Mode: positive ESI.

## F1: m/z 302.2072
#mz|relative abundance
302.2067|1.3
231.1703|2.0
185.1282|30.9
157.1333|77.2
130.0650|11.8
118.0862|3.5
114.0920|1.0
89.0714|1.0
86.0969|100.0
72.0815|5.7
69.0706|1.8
[M+H]+ of C14H27N3O4; a weak lead is Ala-Ile-Val, CCC(C)C(NC(=O)C(C)N)C(=O)NC(C(=O)O)C(C)C or something close to it. (p = 0.59). Retention time: 61 s.
Peak assignments: 72.0815: C4H10N+; 86.0969: C5H12N+; 130.0650: C9H8N+; 157.1333: C8H17N2O+; 185.1282: C9H17N2O2+; 302.2067: precursor
Ranked candidates for C14H27N3O4 [M+H]+: Ala-Ile-Val, CCC(C)C(NC(=O)C(C)N)C(=O)NC(C(=O)O)C(C)C, p=59%; Ala-Leu-Val, CC(C)CC(NC(=O)C(C)N)C(=O)NC(C(=O)O)C(C)C, p=6%; none of these, p=35%

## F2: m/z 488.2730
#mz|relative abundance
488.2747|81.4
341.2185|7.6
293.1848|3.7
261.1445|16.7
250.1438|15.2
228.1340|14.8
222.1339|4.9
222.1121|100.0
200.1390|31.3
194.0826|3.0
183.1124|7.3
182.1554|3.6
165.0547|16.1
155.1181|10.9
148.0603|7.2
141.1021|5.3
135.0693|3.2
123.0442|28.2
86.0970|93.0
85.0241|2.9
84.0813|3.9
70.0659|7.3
C21H38N5O8+; most likely C21H37N5O8 as [M+H]+. No structure assigned. This scan alone may not settle the call. (p = 0.76). Retention time: 71 s.
Peak assignments: 70.0659: C4H8N+; 86.0970: C5H12N+; 123.0442: C7H7O2+; 141.1021: C7H13N2O+; 148.0603: C5H10NO4+; 155.1181: C8H15N2O+; 165.0547: C9H9O3+; 183.1124: C9H15N2O2+; 200.1390: C9H18N3O2+; 222.1121: C12H16NO3+; 222.1339: C9H20NO5+; 228.1340: C10H18N3O3+; 250.1438: C14H20NO3+; 261.1445: C11H21N2O5+; 488.2747: precursor

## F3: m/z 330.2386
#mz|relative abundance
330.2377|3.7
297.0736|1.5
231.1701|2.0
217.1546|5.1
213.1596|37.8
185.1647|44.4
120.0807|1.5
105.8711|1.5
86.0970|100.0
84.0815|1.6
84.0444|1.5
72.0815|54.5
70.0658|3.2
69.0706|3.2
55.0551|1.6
C16H32N3O4+; most likely C16H31N3O4 as [M+H]+. No structure assigned. Class: Polypeptides. (p = 1.00). Retention time: 72 s.
Peak assignments: 72.0815: C4H10N+; 86.0970: C5H12N+; 185.1647: C10H21N2O+; 213.1596: C11H21N2O2+; 217.1546: C10H21N2O3+; 330.2377: precursor
Ranked candidates for C16H31N3O4 [M+H]+: Leu-Val-Val, CC(C)CC(N)C(=O)NC(C(=O)NC(C(=O)O)C(C)C)C(C)C, p=11%; Ile-Val-Val, CCC(C)C(N)C(=O)NC(C(=O)NC(C(=O)O)C(C)C)C(C)C, p=5%; Val-Ile-Val, CCC(C)C(NC(=O)C(N)C(C)C)C(=O)NC(C(=O)O)C(C)C, p=5%; Val-Leu-Val, CC(C)CC(NC(=O)C(N)C(C)C)C(=O)NC(C(=O)O)C(C)C, p=3%; none of these, p=76%

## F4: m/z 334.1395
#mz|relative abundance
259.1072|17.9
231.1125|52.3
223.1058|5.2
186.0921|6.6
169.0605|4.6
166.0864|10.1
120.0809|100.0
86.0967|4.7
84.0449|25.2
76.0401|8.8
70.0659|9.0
[M+H-H2O]+ of C16H21N3O6; a weak lead is Glu-Phe-Gly, NC(CCC(=O)O)C(=O)NC(Cc1ccccc1)C(=O)NCC(=O)O or something close to it. (p = 0.50). Retention time: 72 s.
Peak assignments: 70.0659: C4H8N+; 76.0401: C2H6NO2+; 84.0449: C4H6NO+; 86.0967: C5H12N+; 120.0809: C8H10N+; 166.0864: C9H12NO2+; 169.0605: C7H9N2O3+; 186.0921: C12H12NO+; 231.1125: C13H15N2O2+; 259.1072: C14H15N2O3+ (loss of C2H5NO2)
Ranked candidates for C16H21N3O6 [M+H-H2O]+: Glu-Phe-Gly, NC(CCC(=O)O)C(=O)NC(Cc1ccccc1)C(=O)NCC(=O)O, p=50%; none of these, p=50%

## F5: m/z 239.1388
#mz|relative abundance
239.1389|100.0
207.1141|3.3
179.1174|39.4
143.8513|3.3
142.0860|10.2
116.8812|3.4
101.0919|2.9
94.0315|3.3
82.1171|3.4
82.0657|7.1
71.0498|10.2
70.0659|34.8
C12H19N2O3+; most likely C12H18N2O3 as [M+H]+. No structure assigned. (p = 0.77). Retention time: 76 s.
Peak assignments: 70.0659: C4H8N+; 71.0498: C4H7O+; 82.0657: C5H8N+; 142.0860: C7H12NO2+ (loss of C5H7NO); 179.1174: C10H15N2O+ (loss of C2H4O2); 207.1141: C11H15N2O2+ (loss of CH4O); 239.1389: precursor
Ranked candidates for C12H18N2O3 [M+H]+: COC(=O)C1CCCC2N3CCCC3C(=O)N12, p=14%; none of these, p=86%

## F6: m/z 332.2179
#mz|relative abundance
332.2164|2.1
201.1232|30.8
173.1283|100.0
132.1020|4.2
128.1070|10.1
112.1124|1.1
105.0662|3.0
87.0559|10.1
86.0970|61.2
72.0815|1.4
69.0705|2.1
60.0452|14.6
[M+H]+ of C15H29N3O5; a weak lead is Ser-Ile-Leu, CCC(C)C(NC(=O)C(N)CO)C(=O)NC(CC(C)C)C(=O)O or something close to it. (p = 0.51). Retention time: 77 s.
Peak assignments: 60.0452: C2H6NO+; 86.0970: C5H12N+; 87.0559: C3H7N2O+; 128.1070: C7H14NO+; 132.1020: C6H14NO2+; 173.1283: C8H17N2O2+; 201.1232: C9H17N2O3+; 332.2164: precursor
Ranked candidates for C15H29N3O5 [M+H]+: Ser-Ile-Ile, CCC(C)C(NC(=O)C(NC(=O)C(N)CO)C(C)CC)C(=O)O, p=16%; Ser-Ile-Leu, CCC(C)C(NC(=O)C(N)CO)C(=O)NC(CC(C)C)C(=O)O, p=10%; Ser-Leu-Leu, CC(C)CC(NC(=O)C(CC(C)C)NC(=O)C(N)CO)C(=O)O, p=4%; Ser-Leu-Ile, CCC(C)C(NC(=O)C(CC(C)C)NC(=O)C(N)CO)C(=O)O, p=4%; none of these, p=66%

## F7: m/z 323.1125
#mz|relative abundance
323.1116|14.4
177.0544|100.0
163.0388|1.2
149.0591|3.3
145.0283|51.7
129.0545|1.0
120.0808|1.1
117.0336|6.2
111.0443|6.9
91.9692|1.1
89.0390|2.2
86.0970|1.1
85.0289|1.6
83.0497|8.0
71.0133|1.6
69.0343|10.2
[M+H-H2O]+ of C16H20O8; a weak lead is COc1cc(C=CC(=O)OC2C(C)OC(O)C(O)C2O)ccc1O or something close to it. Class: Cinnamic acids and derivatives. (p = 0.52). Retention time: 77 s.
Peak assignments: 69.0343: C4H5O+; 83.0497: C5H7O+; 111.0443: C6H7O2+; 117.0336: C8H5O+; 145.0283: C9H5O2+; 177.0544: C10H9O3+; 323.1116: precursor
Ranked candidates for C16H20O8 [M+H-H2O]+: COc1cc(C=CC(=O)OC2C(C)OC(O)C(O)C2O)ccc1O, p=40%; COc1cc(C=CC(=O)OC2C(O)C(C)OC(O)C2O)ccc1O, p=6%; COc1cc(C=CC(=O)OC2C(O)OC(C)C(O)C2O)ccc1O, p=6%; none of these, p=48%

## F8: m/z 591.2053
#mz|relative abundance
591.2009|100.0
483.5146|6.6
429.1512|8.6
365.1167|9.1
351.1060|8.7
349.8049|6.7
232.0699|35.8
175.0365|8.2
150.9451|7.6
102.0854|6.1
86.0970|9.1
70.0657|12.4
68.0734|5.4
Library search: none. No formula scored well. Neutral losses: C6H10O5 to 429.1512. Low-mass fragments fit 86.0970 C5H12N+, 70.0657 C4H8N+. Possible markers: 86.0970 (leucine or isoleucine immonium), 70.0657 (proline immonium). Retention time: 77 s.

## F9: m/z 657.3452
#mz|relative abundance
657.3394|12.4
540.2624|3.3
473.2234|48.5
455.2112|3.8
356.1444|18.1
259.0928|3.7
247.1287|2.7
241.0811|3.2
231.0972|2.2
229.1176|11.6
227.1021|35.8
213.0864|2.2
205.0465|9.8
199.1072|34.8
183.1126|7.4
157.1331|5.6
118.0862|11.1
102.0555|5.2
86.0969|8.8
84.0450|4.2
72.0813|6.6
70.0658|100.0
[M+H]+ of C29H48N6O11; a weak lead is CC(C)CC(NC(=O)C(C)N)C(=O)N1CCCC1C(=O)NC(CCC(=O)O)C(=O)NC(CCC(=O)O)C(=O)NC(C(=O)O)C(C)C or something close to it. Class: Polypeptides. (p = 0.52). Retention time: 78 s.
Peak assignments: 70.0658: C4H8N+; 72.0813: C4H10N+; 84.0450: C4H6NO+; 86.0969: C5H12N+; 102.0555: C4H8NO2+; 118.0862: C5H12NO2+; 157.1331: C8H17N2O+; 183.1126: C9H15N2O2+; 199.1072: C9H15N2O3+; 227.1021: C10H15N2O4+; 229.1176: C10H17N2O4+; 473.2234: C20H33N4O9+; 657.3394: precursor

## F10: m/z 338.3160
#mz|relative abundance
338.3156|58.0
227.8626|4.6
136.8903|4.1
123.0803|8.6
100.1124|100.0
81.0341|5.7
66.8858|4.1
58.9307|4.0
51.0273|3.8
C20H40N3O+; most likely C20H39N3O as [M+H]+. No structure assigned. (p = 0.83). Retention time: 78 s.
Peak assignments: 81.0341: C5H5O+; 100.1124: C6H14N+; 123.0803: C8H11O+; 338.3156: precursor
Ranked candidates for C20H39N3O [M+H]+: CCCC=CC=CC(=O)N(CCCCN(C)C)CCCCN(C)C (in silico), p=16%; none of these, p=84%

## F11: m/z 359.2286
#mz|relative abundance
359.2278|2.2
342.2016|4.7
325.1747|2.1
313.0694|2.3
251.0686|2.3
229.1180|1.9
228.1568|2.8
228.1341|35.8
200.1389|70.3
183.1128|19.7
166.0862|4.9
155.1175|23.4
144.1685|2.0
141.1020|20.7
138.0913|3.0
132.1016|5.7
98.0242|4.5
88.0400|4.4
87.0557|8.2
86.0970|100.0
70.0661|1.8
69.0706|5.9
[M+H]+ of C16H30N4O5; a weak lead is Asn-Leu-Ile, CCC(C)C(NC(=O)C(CC(C)C)NC(=O)C(N)CC(N)=O)C(=O)O or something close to it. (p = 0.52). Retention time: 79 s.
Peak assignments: 69.0706: C5H9+; 86.0970: C5H12N+; 87.0557: C3H7N2O+; 88.0400: C3H6NO2+; 98.0242: C4H4NO2+; 132.1016: C6H14NO2+; 141.1020: C7H13N2O+; 155.1175: C8H15N2O+; 166.0862: C9H12NO2+; 183.1128: C9H15N2O2+; 200.1389: C9H18N3O2+; 228.1341: C10H18N3O3+; 342.2016: C16H28N3O5+ (loss of NH3); 359.2278: precursor

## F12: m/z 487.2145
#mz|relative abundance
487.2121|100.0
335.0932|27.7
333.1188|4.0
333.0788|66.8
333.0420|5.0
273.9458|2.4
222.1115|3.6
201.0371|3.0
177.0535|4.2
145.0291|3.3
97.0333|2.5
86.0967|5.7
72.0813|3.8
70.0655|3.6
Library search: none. No formula scored well. Low-mass fragments fit 86.0967 C5H12N+, 72.0813 C4H10N+, 70.0655 C4H8N+. Retention time: 81 s.

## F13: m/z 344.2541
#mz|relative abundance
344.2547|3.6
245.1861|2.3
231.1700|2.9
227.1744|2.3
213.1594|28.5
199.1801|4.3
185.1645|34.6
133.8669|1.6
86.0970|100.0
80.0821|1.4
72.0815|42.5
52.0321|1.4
[M+H]+ of C17H33N3O4; a weak lead is Val-Leu-Ile, CCC(C)C(NC(=O)C(CC(C)C)NC(=O)C(N)C(C)C)C(=O)O or something close to it. (p = 0.52). Retention time: 87 s.
Peak assignments: 72.0815: C4H10N+; 86.0970: C5H12N+; 185.1645: C10H21N2O+; 199.1801: C11H23N2O+; 213.1594: C11H21N2O2+; 344.2547: precursor
Ranked candidates for C17H33N3O4 [M+H]+: Val-Ile-Ile, CCC(C)C(NC(=O)C(NC(=O)C(N)C(C)C)C(C)CC)C(=O)O, p=6%; Val-Ile-Leu, CCC(C)C(NC(=O)C(N)C(C)C)C(=O)NC(CC(C)C)C(=O)O, p=4%; Val-Leu-Ile, CCC(C)C(NC(=O)C(CC(C)C)NC(=O)C(N)C(C)C)C(=O)O, p=3%; none of these, p=87%

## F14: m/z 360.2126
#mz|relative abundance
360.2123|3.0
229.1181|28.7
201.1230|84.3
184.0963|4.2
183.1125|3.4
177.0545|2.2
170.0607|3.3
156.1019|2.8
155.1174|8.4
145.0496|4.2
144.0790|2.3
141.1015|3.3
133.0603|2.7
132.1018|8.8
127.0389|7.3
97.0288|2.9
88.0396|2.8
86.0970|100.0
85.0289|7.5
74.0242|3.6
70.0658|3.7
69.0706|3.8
[M+H]+ of C16H29N3O6; a weak lead is Asp-Ile-Ile, CCC(C)C(NC(=O)C(NC(=O)C(N)CC(=O)O)C(C)CC)C(=O)O or something close to it. (p = 0.51). Retention time: 87 s.
Peak assignments: 85.0289: C4H5O2+; 86.0970: C5H12N+; 127.0389: C6H7O3+; 132.1018: C6H14NO2+; 145.0496: C6H9O4+; 155.1174: C8H15N2O+; 184.0963: C9H14NO3+; 201.1230: C9H17N2O3+; 229.1181: C10H17N2O4+; 360.2123: precursor

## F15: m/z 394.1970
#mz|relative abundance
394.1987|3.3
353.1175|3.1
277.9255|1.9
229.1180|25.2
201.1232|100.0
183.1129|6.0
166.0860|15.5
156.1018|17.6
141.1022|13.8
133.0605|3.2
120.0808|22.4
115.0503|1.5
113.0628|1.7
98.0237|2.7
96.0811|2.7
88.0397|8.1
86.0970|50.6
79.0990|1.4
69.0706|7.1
[M+H]+ of C19H27N3O6; a weak lead is Asp-Ile-Phe, CCC(C)C(NC(=O)C(N)CC(=O)O)C(=O)NC(Cc1ccccc1)C(=O)O or something close to it. Class: Polypeptides. (p = 0.52). Retention time: 93 s.
Peak assignments: 69.0706: C5H9+; 86.0970: C5H12N+; 88.0397: C3H6NO2+; 120.0808: C8H10N+; 141.1022: C7H13N2O+; 156.1018: C8H14NO2+; 166.0860: C9H12NO2+; 183.1129: C9H15N2O2+; 201.1232: C9H17N2O3+; 229.1180: C10H17N2O4+; 394.1987: precursor
Ranked candidates for C19H27N3O6 [M+H]+: Asp-Ile-Phe, CCC(C)C(NC(=O)C(N)CC(=O)O)C(=O)NC(Cc1ccccc1)C(=O)O, p=52%; Asp-Leu-Phe, CC(C)CC(NC(=O)C(N)CC(=O)O)C(=O)NC(Cc1ccccc1)C(=O)O, p=7%; none of these, p=41%

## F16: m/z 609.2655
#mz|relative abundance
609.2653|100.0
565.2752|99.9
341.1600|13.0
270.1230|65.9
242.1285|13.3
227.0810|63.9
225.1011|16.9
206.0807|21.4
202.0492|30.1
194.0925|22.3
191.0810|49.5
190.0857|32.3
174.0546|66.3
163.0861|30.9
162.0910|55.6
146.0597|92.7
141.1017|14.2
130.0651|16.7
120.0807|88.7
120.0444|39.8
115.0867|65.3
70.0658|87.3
C30H37N6O8+; most likely C30H36N6O8 as [M+H]+. No structure assigned. (p = 0.78). Retention time: 100 s.
Peak assignments: 70.0658: C4H8N+; 115.0867: C5H11N2O+; 120.0444: C7H6NO+; 120.0807: C8H10N+; 130.0651: C9H8N+; 141.1017: C7H13N2O+; 146.0597: C9H8NO+; 162.0910: C10H12NO+; 163.0861: C9H11N2O+; 174.0546: C10H8NO2+; 190.0857: C11H12NO2+; 191.0810: C10H11N2O2+; 194.0925: C9H12N3O2+; 202.0492: C11H8NO3+; 206.0807: C11H12NO3+; 225.1011: C12H11N5+•; 227.0810: C13H11N2O2+; 242.1285: C14H16N3O+; 270.1230: C15H16N3O2+; 565.2752: C29H37N6O6+ (loss of CO2); 609.2653: precursor

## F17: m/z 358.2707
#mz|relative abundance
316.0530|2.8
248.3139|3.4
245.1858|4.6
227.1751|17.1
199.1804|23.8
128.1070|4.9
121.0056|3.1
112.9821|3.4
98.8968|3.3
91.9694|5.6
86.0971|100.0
C18H36N3O4+; most likely C18H35N3O4 as [M+H]+. No structure assigned. (p = 0.97). Retention time: 103 s.
Peak assignments: 86.0971: C5H12N+; 128.1070: C7H14NO+; 199.1804: C11H23N2O+; 227.1751: C12H23N2O2+; 245.1858: C12H25N2O3+
Ranked candidates for C18H35N3O4 [M+H]+: Leu-leu-leu, CC(C)CC(N)C(=O)NC(CC(C)C)C(=O)NC(CC(C)C)C(=O)O, p=15%; Ile-Ile-Ile, CCC(C)C(N)C(=O)NC(C(=O)NC(C(=O)O)C(C)CC)C(C)CC, p=4%; none of these, p=81%

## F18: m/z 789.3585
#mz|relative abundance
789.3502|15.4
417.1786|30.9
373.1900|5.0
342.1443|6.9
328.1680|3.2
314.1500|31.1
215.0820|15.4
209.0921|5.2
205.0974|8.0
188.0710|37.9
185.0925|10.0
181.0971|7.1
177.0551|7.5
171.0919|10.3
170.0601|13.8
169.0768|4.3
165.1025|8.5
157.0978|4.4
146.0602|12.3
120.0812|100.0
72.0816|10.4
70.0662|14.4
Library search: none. No formula scored well. Low-mass fragments fit 171.0919 C11H11N2+, 165.1025 C9H13N2O+, 120.0812 C8H10N+, 72.0816 C4H10N+. Possible markers: 120.0812 (phenylalanine immonium). Retention time: 107 s.

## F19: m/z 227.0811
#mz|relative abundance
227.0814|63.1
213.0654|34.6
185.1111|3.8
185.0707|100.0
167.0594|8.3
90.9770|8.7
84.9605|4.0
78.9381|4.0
Tentatively methyl 9H-pyrido[3,4-b]indole-3-carboxylate, COC(=O)c1cc2c(cn1)[nH]c1ccccc12 (C13H10N2O2, [M+H]+). (p = 0.63). Retention time: 107 s.
Peak assignments: 185.0707: C11H9N2O+ (loss of C2H2O); 213.0654: C12H9N2O2+ (loss of CH2); 227.0814: precursor
Ranked candidates for C13H10N2O2 [M+H]+: methyl 9H-pyrido[3,4-b]indole-3-carboxylate, COC(=O)c1cc2c(cn1)[nH]c1ccccc12, p=63%; COC(=O)c1nccc2c1[nH]c1ccccc12, p=12%; none of these, p=25%

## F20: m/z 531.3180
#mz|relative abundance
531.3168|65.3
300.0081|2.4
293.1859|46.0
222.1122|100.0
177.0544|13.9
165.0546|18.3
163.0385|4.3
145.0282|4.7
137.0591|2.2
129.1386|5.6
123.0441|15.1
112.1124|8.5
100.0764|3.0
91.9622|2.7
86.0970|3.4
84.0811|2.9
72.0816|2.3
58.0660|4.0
[M+H]+ of C28H42N4O6, probably Kukoamine A, O=C(CCc1ccc(O)c(O)c1)NCCCNCCCCNCCCNC(=O)CCc1ccc(O)c(O)c1. (p = 0.81). Retention time: 114 s.
Peak assignments: 58.0660: C3H8N+; 112.1124: C7H14N+; 123.0441: C7H7O2+ (piece *Cc1ccc(O)c(O)c1); 129.1386: C7H17N2+; 145.0282: C9H5O2+; 163.0385: C9H7O3+; 165.0546: C9H9O3+ (piece *C(=O)CCc1ccc(O)c(O)c1); 177.0544: C10H9O3+; 222.1122: C12H16NO3+ (piece *CCCNC(=O)CCc1ccc(O)c(O)c1); 293.1859: C16H25N2O3+ (piece *CCCCNCCCNC(=O)CCc1ccc(O)c(O)c1); 531.3168: precursor
Ranked candidates for C28H42N4O6 [M+H]+: Kukoamine A, O=C(CCc1ccc(O)c(O)c1)NCCCNCCCCNCCCNC(=O)CCc1ccc(O)c(O)c1, p=81%; Kukoamine B, NCCCN(CCCCNCCCNC(=O)CCc1ccc(O)c(O)c1)C(=O)CCc1ccc(O)c(O)c1, p=14%; none of these, p=5%

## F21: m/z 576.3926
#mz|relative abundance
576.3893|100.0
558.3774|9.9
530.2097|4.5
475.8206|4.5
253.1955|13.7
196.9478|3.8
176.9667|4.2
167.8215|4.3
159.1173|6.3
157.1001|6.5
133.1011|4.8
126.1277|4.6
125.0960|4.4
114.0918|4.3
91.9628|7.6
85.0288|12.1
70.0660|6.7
Best ion formula, uncertain: C33H54NO7+. This scan alone may not settle the call. (p = 0.73). Retention time: 126 s.
Peak assignments: 70.0660: C4H8N+; 85.0288: C4H5O2+; 114.0918: C6H12NO+; 125.0960: C8H13O+; 126.1277: C8H16N+; 133.1011: C10H13+; 159.1173: C12H15+; 253.1955: C19H25+; 558.3774: C33H52NO6+ (loss of H2O); 576.3893: precursor
Ranked candidates for C33H53NO7 [M+H]+: 3beta-{O-glucopyranosyloxy}-22alphaN-spirosol-5-ene, CC1CCC2(NC1)OC1CC3C4CC=C5CC(OC6OC(CO)C(O)C(O)C6O)CCC5(C)C4CCC3(C)C1C2C, p=25%; none of these, p=75%

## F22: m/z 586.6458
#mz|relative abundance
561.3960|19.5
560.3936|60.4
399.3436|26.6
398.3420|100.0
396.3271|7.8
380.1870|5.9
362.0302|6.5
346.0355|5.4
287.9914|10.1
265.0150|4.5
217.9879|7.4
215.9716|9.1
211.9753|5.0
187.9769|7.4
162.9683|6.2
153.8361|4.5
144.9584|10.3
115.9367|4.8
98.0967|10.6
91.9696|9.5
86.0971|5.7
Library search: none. No formula scored well. Low-mass fragments fit 98.0967 C6H12N+, 86.0971 C5H12N+. Retention time: 132 s.

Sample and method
Instrument: Orbitrap
Run type: pooled QC
MassIVE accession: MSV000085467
